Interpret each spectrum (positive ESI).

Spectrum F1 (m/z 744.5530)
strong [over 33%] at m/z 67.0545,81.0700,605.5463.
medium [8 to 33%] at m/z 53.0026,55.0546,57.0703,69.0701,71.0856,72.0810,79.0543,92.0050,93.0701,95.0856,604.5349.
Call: The ion is C41H79NO8P+. (p = 0.92). Retention 415 s. Collision energy 53.
Peak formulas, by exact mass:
53.0026 = C3HO+
55.0546 = C4H7+
57.0703 = C4H9+
67.0545 = C5H7+
69.0701 = C5H9+
71.0856 = C5H11+
72.0810 = C4H10N+
79.0543 = C6H7+
81.0700 = C6H9+
93.0701 = C7H9+
95.0856 = C7H11+

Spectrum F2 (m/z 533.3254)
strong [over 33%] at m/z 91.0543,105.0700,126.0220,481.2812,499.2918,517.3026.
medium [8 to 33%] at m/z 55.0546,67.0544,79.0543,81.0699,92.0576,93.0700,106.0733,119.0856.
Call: Tentative composition C26H49N2O7S+. (p = 0.71). Retention 424 s. Collision energy 53.
Peak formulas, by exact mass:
55.0546 = C4H7+
67.0544 = C5H7+
79.0543 = C6H7+
81.0699 = C6H9+
91.0543 = C7H7+
93.0700 = C7H9+
105.0700 = C8H9+
119.0856 = C9H11+
126.0220 = C2H8NO3S+

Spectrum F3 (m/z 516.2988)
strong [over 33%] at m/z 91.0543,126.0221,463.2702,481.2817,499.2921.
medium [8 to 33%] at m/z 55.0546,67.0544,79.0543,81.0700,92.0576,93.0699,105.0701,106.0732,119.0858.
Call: The ion is C26H46NO7S+. Class: Steroids and steroid derivatives. (p = 0.92). Retention 424 s. Collision energy 53.
Peak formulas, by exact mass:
55.0546 = C4H7+
67.0544 = C5H7+
79.0543 = C6H7+
81.0700 = C6H9+
91.0543 = C7H7+
93.0699 = C7H9+
105.0701 = C8H9+
119.0858 = C9H11+
126.0221 = C2H8NO3S+

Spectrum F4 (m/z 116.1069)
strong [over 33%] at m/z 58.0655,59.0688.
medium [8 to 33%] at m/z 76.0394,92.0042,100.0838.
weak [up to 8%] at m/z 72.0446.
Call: The ion is C6H14NO+. Much of the strong signal is not assigned to this ion. Retention 424 s. Collision energy 53.

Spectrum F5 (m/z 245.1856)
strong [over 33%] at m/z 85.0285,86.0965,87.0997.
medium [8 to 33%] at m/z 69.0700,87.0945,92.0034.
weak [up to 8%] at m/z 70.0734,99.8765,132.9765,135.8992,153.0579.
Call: Likely formula C12H24N2O3 ([M+H]+, ion C12H25N2O3+). Class: Carboxylic acids and derivatives. This scan alone may not settle the call. (p = 0.72). Retention 424 s. Collision energy 53.
Peak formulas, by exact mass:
69.0700 = C5H9+
85.0285 = C4H5O2+
86.0965 = C5H12N+
Chance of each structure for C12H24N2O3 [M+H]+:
H-Leu-Ile-OH, CCC(C)C(NC(=O)C(N)CC(C)C)C(=O)O (0.10)
Leucylleucine, CC(C)CC(N)C(=O)NC(CC(C)C)C(=O)O (0.08)
H-Ile-Leu-OH, CCC(C)C(N)C(=O)NC(CC(C)C)C(=O)O (0.03)
something else (0.79)

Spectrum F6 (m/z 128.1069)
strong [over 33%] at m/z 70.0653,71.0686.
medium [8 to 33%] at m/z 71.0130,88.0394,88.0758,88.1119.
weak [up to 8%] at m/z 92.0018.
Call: The ion is C7H14NO+. (p = 0.99). Retention 427 s. Collision energy 53.
Peak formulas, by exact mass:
70.0653 = C4H8N+
88.0758 = C4H10NO+

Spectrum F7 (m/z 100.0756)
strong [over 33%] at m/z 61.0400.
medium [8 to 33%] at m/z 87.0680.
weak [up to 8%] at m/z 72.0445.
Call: Tentative composition C5H10NO+. Much of the strong signal is not assigned to this ion. Retention 434 s. Collision energy 53.

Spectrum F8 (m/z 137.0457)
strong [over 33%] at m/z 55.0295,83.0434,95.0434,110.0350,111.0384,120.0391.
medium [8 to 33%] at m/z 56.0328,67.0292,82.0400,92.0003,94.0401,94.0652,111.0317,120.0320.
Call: Likely formula C5H4N4O ([M+H]+, ion C5H5N4O+). Much of the strong signal is not assigned to this ion. Retention 440 s. Collision energy 53.

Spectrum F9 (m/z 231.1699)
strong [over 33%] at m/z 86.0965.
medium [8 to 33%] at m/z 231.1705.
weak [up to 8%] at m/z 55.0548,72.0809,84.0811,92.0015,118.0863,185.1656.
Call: [M+H]+ of C11H22N2O3; a weak lead is H-Ile-Val-OH, CCC(C)C(N)C(=O)NC(C(=O)O)C(C)C or something close to it. Class: Carboxylic acids and derivatives. (p = 0.52). Retention 447 s. Collision energy 53.
Peak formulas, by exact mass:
72.0809 = C4H10N+
86.0965 = C5H12N+
231.1705 = C11H23N2O3+ (precursor)
Chance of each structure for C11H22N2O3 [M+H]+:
H-Ile-Val-OH, CCC(C)C(N)C(=O)NC(C(=O)O)C(C)C (0.52)
Leucylvaline, CC(C)CC(N)C(=O)NC(C(=O)O)C(C)C (0.06)
something else (0.42)

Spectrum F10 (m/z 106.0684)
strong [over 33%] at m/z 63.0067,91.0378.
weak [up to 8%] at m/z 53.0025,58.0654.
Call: The ion is C4H12NS+. This scan alone may not settle the call. Much of the strong signal is not assigned to this ion. Retention 447 s. Collision energy 53.

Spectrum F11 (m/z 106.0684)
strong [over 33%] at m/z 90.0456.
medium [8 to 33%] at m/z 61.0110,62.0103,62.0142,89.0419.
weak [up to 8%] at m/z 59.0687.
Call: The ion is C4H12NS+. Much of the strong signal is not assigned to this ion. Retention 447 s. Collision energy 53.

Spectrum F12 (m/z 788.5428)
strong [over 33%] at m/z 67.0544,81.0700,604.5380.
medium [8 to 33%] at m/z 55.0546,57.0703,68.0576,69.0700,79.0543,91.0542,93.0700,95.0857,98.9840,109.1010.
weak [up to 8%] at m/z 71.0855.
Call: The ion is C42H79NO10P+. (p = 0.99). Retention 454 s. Collision energy 53.
Peak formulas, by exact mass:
55.0546 = C4H7+
57.0703 = C4H9+
67.0544 = C5H7+
69.0700 = C5H9+
71.0855 = C5H11+
79.0543 = C6H7+
81.0700 = C6H9+
91.0542 = C7H7+
93.0700 = C7H9+
95.0857 = C7H11+
98.9840 = H4O4P+
109.1010 = C8H13+

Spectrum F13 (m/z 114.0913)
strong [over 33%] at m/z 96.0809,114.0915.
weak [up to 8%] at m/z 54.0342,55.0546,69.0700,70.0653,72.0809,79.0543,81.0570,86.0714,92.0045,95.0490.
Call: [M+H]+ of C6H11NO; a weak lead is Caprolactam, OC1=NCCCCC1 or something close to it. (p = 0.52) The spectrum may be mixed. Retention 460 s. Collision energy 53.
Peak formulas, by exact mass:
54.0342 = C3H4N+
69.0700 = C5H9+
72.0809 = C4H10N+
79.0543 = C6H7+
96.0809 = C6H10N+
114.0915 = C6H12NO+ (precursor)
Chance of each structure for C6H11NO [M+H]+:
Caprolactam, OC1=NCCCCC1 (0.50)
2-iminocyclohexan-1-ol, N=C1CCCCC1O (0.11)
Cyclohexanone oxime, ON=C1CCCCC1 (0.08)
3-iminocyclohexan-1-ol, N=C1CCCC(O)C1 (0.04)
something else (0.27)

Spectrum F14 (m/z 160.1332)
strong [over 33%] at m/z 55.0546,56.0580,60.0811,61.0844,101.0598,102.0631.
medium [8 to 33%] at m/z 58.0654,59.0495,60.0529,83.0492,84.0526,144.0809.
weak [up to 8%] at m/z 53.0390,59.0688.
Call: The ion is C8H18NO2+. Much of the strong signal is not assigned to this ion. Retention 463 s. Collision energy 53.

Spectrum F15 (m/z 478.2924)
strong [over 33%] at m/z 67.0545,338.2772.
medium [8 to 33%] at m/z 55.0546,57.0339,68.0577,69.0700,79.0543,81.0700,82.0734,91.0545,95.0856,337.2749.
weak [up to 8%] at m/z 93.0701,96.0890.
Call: The ion is C23H45NO7P+. (p = 0.98). Retention 463 s. Collision energy 53.
Peak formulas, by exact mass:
55.0546 = C4H7+
57.0339 = C3H5O+
67.0545 = C5H7+
69.0700 = C5H9+
79.0543 = C6H7+
81.0700 = C6H9+
91.0545 = C7H7+
93.0701 = C7H9+
95.0856 = C7H11+
337.2749 = C21H37O3+

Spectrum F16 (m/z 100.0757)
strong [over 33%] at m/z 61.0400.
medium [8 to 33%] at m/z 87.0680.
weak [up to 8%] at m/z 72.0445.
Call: Tentative composition C5H10NO+. Much of the strong signal is not assigned to this ion. Retention 463 s. Collision energy 53.

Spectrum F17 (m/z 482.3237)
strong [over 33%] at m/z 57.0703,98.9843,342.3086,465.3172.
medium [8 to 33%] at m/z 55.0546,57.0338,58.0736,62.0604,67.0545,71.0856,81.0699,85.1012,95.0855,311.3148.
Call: The ion is C23H49NO7P+. Retention 466 s. Collision energy 53.

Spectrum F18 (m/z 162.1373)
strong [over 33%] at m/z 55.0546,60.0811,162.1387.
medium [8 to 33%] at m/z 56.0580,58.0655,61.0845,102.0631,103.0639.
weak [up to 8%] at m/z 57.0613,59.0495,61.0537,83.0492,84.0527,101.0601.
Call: Losses from the precursor: C3H9N to 103.0639. Retention 466 s. Collision energy 53.

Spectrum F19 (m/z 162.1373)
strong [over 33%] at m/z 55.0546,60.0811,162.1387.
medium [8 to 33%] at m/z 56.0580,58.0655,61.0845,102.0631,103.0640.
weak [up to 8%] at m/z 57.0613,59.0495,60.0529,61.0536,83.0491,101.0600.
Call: Losses from the precursor: C3H9N to 103.0640. Retention 467 s. Collision energy 53.

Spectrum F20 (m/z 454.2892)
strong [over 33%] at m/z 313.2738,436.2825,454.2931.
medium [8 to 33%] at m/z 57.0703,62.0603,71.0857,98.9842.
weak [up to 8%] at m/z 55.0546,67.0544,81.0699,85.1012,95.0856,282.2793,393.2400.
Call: Small ions: 95.0856 C7H11+, 85.1012 C6H13+, 81.0699 C6H9+, 71.0857 C5H11+, 67.0544 C5H7+, 62.0603 C2H8NO+, 57.0703 C4H9+, 55.0546 C4H7+. Retention 470 s. Collision energy 53.

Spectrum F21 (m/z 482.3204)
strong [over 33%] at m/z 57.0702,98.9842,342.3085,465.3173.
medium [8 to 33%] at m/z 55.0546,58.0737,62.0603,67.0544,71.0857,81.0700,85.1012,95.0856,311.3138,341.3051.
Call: Small ions: 95.0856 C7H11+, 85.1012 C6H13+, 81.0700 C6H9+, 71.0857 C5H11+, 67.0544 C5H7+, 62.0603 C2H8NO+, 57.0702 C4H9+, 55.0546 C4H7+. Retention 470 s. Collision energy 53.

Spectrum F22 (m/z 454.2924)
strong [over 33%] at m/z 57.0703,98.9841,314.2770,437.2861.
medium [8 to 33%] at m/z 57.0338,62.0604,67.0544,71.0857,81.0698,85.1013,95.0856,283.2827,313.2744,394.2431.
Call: The ion is C21H45NO7P+. Retention 473 s. Collision energy 53.

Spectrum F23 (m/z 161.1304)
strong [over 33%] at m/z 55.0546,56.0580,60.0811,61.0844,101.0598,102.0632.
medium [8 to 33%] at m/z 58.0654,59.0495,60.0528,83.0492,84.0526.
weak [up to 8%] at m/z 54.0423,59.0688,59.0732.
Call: Small ions: 101.0598 C5H9O2+, 60.0811 C3H10N+, 59.0495 C3H7O+, 58.0654 C3H8N+, 55.0546 C4H7+. The spectrum may be mixed. Retention 473 s. Collision energy 53.

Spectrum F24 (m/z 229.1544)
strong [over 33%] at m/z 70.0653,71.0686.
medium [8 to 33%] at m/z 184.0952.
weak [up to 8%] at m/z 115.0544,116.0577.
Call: The ion is C11H21N2O3+. This scan alone may not settle the call. (p = 0.97). Retention 473 s. Collision energy 53.
Peak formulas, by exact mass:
70.0653 = C4H8N+
115.0544 = C9H7+

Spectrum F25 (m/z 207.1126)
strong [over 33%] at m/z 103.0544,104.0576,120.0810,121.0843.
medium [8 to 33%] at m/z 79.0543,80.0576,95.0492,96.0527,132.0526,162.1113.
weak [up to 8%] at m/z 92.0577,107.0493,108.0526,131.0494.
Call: The ion is C11H15N2O2+. (p = 0.99). Retention 476 s. Collision energy 53.
Peak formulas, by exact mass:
79.0543 = C6H7+
95.0492 = C6H7O+
103.0544 = C8H7+
107.0493 = C7H7O+
120.0810 = C8H10N+
131.0494 = C9H7O+

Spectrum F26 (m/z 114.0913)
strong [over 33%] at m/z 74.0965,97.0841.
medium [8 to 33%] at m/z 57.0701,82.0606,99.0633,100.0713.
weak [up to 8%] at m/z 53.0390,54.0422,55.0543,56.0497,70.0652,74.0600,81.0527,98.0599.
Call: Likely formula C6H11NO ([M+H]+, ion C6H12NO+). Much of the strong signal is not assigned to this ion. Retention 476 s. Collision energy 53.

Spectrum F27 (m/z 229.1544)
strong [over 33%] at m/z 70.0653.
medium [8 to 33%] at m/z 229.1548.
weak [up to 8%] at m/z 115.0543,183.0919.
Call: Tentative composition C11H21N2O3+. (p = 0.59). Retention 479 s. Collision energy 53.
Peak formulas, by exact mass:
70.0653 = C4H8N+
115.0543 = C9H7+
229.1548 = C11H21N2O3+ (precursor)

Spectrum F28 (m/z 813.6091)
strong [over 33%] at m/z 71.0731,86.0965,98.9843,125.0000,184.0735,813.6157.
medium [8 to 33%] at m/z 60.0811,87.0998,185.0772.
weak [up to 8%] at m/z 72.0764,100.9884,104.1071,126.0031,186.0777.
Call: Tentative composition C45H86N2O8P+. Retention 492 s. Collision energy 53.
Peak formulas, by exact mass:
60.0811 = C3H10N+
86.0965 = C5H12N+
98.9843 = H4O4P+
104.1071 = C5H14NO+
125.0000 = C2H6O4P+
184.0735 = C5H15NO4P+
813.6157 = C45H86N2O8P+ (precursor)

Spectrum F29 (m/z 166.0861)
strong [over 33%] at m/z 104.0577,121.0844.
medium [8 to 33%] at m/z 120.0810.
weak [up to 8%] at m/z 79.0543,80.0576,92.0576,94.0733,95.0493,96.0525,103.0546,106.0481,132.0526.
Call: The ion is C9H12NO2+. Much of the strong signal is not assigned to this ion. Retention 499 s. Collision energy 53.

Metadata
Organism: Mus musculus
Acquired on: Thermo Q Exactive Orbitrap
Preparation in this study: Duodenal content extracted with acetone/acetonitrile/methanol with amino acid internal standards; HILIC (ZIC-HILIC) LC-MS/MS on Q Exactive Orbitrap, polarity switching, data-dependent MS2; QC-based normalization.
Sample metadata: treatment: intracerebroventricular leptin; material: duodenum intestinal content; dose: 3 µg per mouse; time: 4 h after injection; sample source: Intestinal content
Dataset: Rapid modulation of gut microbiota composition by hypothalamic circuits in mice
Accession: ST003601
